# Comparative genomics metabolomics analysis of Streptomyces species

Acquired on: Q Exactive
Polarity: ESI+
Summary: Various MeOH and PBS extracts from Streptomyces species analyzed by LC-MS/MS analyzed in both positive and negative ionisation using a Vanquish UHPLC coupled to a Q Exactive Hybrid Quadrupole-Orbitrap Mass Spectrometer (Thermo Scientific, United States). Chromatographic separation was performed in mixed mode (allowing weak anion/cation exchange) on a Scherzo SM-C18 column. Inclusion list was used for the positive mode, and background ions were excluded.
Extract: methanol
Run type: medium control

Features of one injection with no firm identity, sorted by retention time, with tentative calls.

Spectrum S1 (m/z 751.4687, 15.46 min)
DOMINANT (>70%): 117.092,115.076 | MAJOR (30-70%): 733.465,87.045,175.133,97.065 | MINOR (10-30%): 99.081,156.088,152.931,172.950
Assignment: Low-mass fragments fit 115.076 C6H11O2+, 99.081 C6H11O+, 97.065 C6H9O+. No formula scored well. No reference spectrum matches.

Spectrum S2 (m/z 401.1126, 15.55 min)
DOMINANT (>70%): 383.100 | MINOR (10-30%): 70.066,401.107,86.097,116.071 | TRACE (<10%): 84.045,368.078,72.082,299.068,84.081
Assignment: Low-mass fragments fit 116.071 C5H10NO2+, 86.097 C5H12N+, 84.081 C5H10N+, 84.045 C4H6NO+. No formula scored well. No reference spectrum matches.

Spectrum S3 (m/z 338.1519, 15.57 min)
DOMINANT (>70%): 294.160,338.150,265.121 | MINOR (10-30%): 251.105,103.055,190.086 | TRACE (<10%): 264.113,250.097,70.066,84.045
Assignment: Ion C19H20N3O3+, likely [M+H]+ of C19H19N3O3; structure open. (p = 0.76).
Fragment ions: 70.066 = C4H8N+ | 84.045 = C4H6NO+ | 103.055 = C8H7+ | 190.086 = C11H12NO2+ | 250.097 = C15H12N3O+ | 251.105 = C15H13N3O+• | 265.121 = C16H15N3O+• | 294.160 = C18H20N3O+ | 338.150 = C19H20N3O3+ (precursor)
